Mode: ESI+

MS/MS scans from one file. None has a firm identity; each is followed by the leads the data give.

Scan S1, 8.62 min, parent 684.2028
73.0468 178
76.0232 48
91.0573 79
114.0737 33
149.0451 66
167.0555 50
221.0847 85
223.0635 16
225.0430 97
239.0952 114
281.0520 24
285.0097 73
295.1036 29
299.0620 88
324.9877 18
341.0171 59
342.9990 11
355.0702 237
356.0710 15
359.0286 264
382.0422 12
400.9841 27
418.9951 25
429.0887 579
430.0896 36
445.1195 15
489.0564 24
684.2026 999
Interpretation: Likely siloxane background ion.

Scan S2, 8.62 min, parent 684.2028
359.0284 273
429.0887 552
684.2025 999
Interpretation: Likely siloxane background ion. A better scan would help confirm this.

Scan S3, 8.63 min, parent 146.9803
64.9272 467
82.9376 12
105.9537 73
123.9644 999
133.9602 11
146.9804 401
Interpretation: Likely inorganic or metal-containing ion.

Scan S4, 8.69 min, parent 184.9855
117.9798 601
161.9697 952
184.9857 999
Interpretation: Likely inorganic or metal-containing ion. A better scan would help confirm this.

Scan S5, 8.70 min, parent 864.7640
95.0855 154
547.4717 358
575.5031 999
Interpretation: Ion C53H102NO7+, likely [M+NH4]+ of C53H98O7; structure open. Class: Glycerolipids.
Peaks:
95.0855 = C7H11+
547.4717 = C35H63O4+
575.5031 = C37H67O4+

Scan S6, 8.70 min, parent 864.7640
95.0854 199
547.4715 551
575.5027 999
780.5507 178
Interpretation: Ion C53H102NO7+, likely [M+NH4]+ of C53H98O7; structure open. Class: Glycerolipids.
Peaks:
95.0854 = C7H11+
547.4715 = C35H63O4+
575.5027 = C37H67O4+

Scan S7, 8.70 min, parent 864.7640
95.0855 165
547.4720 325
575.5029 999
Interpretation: Ion C53H102NO7+, likely [M+NH4]+ of C53H98O7; structure open. Class: Glycerolipids.
Peaks:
95.0855 = C7H11+
547.4720 = C35H63O4+
575.5029 = C37H67O4+

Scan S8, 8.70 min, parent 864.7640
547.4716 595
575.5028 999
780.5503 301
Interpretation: Ion C53H102NO7+, likely [M+NH4]+ of C53H98O7; structure open. Class: Glycerolipids. A better scan would help confirm this.
Peaks:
547.4716 = C35H63O4+
575.5028 = C37H67O4+

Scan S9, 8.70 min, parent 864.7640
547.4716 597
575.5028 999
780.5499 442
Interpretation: Ion C53H102NO7+, likely [M+NH4]+ of C53H98O7; structure open. Class: Glycerolipids. A better scan would help confirm this.
Peaks:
547.4716 = C35H63O4+
575.5028 = C37H67O4+

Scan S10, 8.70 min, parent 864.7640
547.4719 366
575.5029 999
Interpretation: Ion C53H102NO7+, likely [M+NH4]+ of C53H98O7; structure open. Class: Glycerolipids.
Peaks:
547.4719 = C35H63O4+
575.5029 = C37H67O4+

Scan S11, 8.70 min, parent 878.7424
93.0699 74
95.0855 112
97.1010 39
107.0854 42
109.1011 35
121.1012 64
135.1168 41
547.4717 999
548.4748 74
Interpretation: By mass alone: 121.1012 C9H13+, 95.0855 C7H11+, 93.0699 C7H9+.

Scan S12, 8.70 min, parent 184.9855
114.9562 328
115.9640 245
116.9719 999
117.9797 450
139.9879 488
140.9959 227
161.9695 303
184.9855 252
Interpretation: Likely inorganic or metal-containing ion.

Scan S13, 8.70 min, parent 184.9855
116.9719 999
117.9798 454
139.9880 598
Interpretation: Likely inorganic or metal-containing ion. A better scan would help confirm this.

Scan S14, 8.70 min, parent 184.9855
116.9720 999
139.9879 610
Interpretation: Likely inorganic or metal-containing ion. A better scan would help confirm this.

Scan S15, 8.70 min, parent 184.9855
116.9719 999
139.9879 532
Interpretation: Likely inorganic or metal-containing ion. A better scan would help confirm this.

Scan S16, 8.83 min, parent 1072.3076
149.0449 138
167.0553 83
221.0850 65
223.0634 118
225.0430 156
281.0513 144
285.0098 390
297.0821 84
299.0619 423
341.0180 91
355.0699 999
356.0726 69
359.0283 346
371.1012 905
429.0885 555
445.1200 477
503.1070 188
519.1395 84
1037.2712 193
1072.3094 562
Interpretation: Precursor loses H2O + NH3 to 1037.2712. By mass alone: 149.0449 C5H9O5+.

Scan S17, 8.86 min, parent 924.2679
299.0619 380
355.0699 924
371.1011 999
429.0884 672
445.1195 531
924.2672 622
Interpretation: Likely siloxane background ion.

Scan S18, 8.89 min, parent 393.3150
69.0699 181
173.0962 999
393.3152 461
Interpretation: Tentative composition C28H41O+.
Peaks:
69.0699 = C5H9+
173.0962 = C12H13O+
393.3152 = precursor

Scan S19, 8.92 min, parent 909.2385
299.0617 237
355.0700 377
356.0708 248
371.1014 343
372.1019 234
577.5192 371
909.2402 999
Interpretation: Likely siloxane background ion.
